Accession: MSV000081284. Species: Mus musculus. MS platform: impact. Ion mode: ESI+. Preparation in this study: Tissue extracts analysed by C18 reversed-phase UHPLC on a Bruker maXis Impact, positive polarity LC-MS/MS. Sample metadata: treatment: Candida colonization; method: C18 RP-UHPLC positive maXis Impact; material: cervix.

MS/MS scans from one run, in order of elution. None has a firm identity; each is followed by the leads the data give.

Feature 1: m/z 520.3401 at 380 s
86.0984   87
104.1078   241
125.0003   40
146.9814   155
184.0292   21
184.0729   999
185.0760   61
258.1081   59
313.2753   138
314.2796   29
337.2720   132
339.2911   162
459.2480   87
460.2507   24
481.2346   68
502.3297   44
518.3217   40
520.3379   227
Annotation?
Tentatively the lipid LPC 18:2 (C26H50NO7P, [M+H]+).
Peak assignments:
104.1078 C5H14NO+
125.0003 C2H6O4P+
313.2753 C19H37O3+
339.2911 C21H39O3+
502.3297 C26H49NO6P+ (loss of H2O)
520.3379 precursor

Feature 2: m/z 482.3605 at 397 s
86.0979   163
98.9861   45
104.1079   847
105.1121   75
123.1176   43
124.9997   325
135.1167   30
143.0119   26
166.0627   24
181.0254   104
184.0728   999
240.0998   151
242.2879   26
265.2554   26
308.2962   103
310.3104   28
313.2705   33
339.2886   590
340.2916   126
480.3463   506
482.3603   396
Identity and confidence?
Likely the lipid LPC O-16:0 (C24H52NO6P, [M+H]+).
Peak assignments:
104.1079 C5H14NO+
123.1176 C9H15+
124.9997 C2H6O4P+
181.0254 C5H10O5P+
240.0998 C8H19NO5P+
339.2886 C21H39O3+
482.3603 precursor

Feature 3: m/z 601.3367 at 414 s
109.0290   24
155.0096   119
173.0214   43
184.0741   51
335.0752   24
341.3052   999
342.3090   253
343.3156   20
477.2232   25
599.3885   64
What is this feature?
Tentatively the lipid LPI 18:0 (C27H53O12P, [M+H]+). A better scan would help confirm this.
Peak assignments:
155.0096 C3H8O5P+
173.0214 C3H10O6P+
341.3052 C21H41O3+

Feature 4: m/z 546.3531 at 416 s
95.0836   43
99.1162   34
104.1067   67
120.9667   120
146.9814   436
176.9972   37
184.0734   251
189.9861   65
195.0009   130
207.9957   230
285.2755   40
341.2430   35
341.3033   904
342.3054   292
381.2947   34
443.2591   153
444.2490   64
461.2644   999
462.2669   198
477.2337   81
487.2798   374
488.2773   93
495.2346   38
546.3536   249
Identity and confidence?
Likely the lipid LPC 18:0 (C26H54NO7P, [M+Na]+).
Peak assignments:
104.1067 C5H14NO+
146.9814 C2H5NaO4P+
444.2490 C20H40NNaO6P+
461.2644 C21H43NaO7P+ (loss of C5H11N)
487.2798 C23H45NaO7P+ (loss of C3H9N)
488.2773 C22H44NNaO7P+ (loss of C4H10)
546.3536 precursor

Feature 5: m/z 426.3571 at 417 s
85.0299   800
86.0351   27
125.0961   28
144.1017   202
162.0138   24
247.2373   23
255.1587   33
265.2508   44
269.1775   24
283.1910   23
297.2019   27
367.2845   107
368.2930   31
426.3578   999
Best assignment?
The ion is C25H48NO4+. A better scan would help confirm this.

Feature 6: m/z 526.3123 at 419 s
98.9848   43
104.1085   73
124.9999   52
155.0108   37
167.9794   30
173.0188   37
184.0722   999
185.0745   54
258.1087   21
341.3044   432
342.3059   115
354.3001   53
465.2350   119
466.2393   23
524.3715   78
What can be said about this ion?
The ion is C24H49NO9P+. Likely class: Glycerophospholipids. A better scan would help confirm this.
Peak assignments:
98.9848 H4O4P+
124.9999 C2H6O4P+
341.3044 C21H41O3+
354.3001 C21H40NO3+

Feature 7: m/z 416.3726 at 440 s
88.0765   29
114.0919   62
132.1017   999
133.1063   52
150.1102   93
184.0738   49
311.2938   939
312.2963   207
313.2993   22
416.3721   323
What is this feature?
Tentatively CCCCCCCCCCCCCCCCCC(=O)OCCN(CCO)CCO or a related isomer (C24H49NO4, [M+H]+). Likely class: Fatty Acyls.
Peak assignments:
114.0919 C6H12NO+
132.1017 C6H14NO2+
311.2938 C20H39O2+
416.3721 precursor
Possible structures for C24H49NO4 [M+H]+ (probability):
CCCCCCCCCCCCCCCCCC(=O)OCCN(CCO)CCO: 0.63
other: 0.37

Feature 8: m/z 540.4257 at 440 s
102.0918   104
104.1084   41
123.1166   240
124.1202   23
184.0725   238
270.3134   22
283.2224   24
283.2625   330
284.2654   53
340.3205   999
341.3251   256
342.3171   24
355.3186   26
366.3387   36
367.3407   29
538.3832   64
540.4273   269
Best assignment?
C31H58NO6+; most likely C31H57NO6 as [M+H]+. No structure assigned. Likely class: Fatty Acyls.
Peak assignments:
102.0918 C5H12NO+
123.1166 C9H15+
283.2625 C18H35O2+
340.3205 C21H42NO2+
540.4273 precursor
Possible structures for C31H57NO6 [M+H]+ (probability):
CCCCCCCCCCCCCCCC(=O)OCCN1C(C)(C)CC(OC(=O)CCC(=O)O)CC1(C)C (in silico): 0.23
other: 0.77

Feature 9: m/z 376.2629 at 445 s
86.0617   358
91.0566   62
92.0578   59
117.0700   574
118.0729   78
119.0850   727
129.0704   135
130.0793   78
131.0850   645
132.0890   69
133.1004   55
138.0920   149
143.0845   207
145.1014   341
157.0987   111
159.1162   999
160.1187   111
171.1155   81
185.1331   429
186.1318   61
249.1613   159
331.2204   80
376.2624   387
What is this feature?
C26H34NO+; most likely C26H33NO as [M+H]+. No structure assigned.
Peak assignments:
117.0700 C9H9+
119.0850 C9H11+
129.0704 C10H9+
131.0850 C10H11+
133.1004 C10H13+
138.0920 C8H12NO+
145.1014 C11H13+
159.1162 C12H15+
185.1331 C14H17+
376.2624 precursor

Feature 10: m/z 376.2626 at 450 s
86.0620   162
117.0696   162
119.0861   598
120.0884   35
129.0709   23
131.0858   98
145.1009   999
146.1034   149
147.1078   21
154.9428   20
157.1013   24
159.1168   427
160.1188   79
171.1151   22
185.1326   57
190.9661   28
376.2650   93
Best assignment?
Best ion formula, uncertain: C26H34NO+.
Peak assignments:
117.0696 C9H9+
119.0861 C9H11+
131.0858 C10H11+
145.1009 C11H13+
159.1168 C12H15+
185.1326 C14H17+
376.2650 precursor

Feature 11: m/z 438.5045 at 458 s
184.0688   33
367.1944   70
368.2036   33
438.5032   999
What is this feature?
Best ion formula, uncertain: C30H64N+. A better scan would help confirm this.

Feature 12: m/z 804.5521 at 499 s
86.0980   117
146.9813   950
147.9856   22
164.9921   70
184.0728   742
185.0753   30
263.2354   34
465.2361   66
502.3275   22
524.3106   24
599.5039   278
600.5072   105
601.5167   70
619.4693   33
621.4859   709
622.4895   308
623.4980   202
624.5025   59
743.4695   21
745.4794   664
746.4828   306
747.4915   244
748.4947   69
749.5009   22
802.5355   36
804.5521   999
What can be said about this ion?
Tentatively the lipid PC 36:4 (C44H80NO8P, [M+Na]+).
Peak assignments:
146.9813 C2H5NaO4P+
164.9921 C2H7NaO5P+
745.4794 C41H71NaO8P+ (loss of C3H9N)
747.4915 C41H73NaO8P+ (loss of C3H7N)
804.5521 precursor

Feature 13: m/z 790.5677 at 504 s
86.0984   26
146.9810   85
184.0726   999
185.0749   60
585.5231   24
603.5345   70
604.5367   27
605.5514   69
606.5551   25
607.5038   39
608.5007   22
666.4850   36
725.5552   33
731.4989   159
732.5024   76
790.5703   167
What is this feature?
Best ion formula, uncertain: C44H82NNaO7P+. Likely class: Glycerophospholipids.
Peak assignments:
146.9810 C2H5NaO4P+
605.5514 C39H73O4+
731.4989 C41H73NaO7P+ (loss of C3H9N)
790.5703 precursor

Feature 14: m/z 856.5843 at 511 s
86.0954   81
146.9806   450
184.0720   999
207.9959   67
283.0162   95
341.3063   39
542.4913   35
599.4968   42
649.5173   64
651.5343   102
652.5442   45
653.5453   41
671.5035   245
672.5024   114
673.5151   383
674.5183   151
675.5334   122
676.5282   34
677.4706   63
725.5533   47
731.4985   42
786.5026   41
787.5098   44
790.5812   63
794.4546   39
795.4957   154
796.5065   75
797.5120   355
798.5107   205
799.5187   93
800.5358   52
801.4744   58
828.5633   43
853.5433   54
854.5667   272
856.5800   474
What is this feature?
Best ion formula, uncertain: C50H83NO8P+.

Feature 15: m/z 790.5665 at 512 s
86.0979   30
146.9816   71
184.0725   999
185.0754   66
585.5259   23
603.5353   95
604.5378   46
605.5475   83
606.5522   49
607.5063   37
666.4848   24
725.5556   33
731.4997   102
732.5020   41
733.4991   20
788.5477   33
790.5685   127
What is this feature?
Best ion formula, uncertain: C44H82NNaO7P+. Likely class: Glycerophospholipids.
Peak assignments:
146.9816 C2H5NaO4P+
605.5475 C37H74NaO4+
731.4997 C41H73NaO7P+ (loss of C3H9N)
790.5685 precursor

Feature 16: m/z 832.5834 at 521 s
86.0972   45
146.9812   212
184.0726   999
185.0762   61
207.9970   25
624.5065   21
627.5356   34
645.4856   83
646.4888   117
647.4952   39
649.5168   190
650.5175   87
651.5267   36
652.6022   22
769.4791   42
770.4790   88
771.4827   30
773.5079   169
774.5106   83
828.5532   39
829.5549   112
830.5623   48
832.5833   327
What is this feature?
Best ion formula, uncertain: C46H84NNaO8P+. Likely class: Glycerophospholipids.
Peak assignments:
86.0972 C5H12N+
146.9812 C2H5NaO4P+
773.5079 C43H75NaO8P+ (loss of C3H9N)
832.5833 precursor
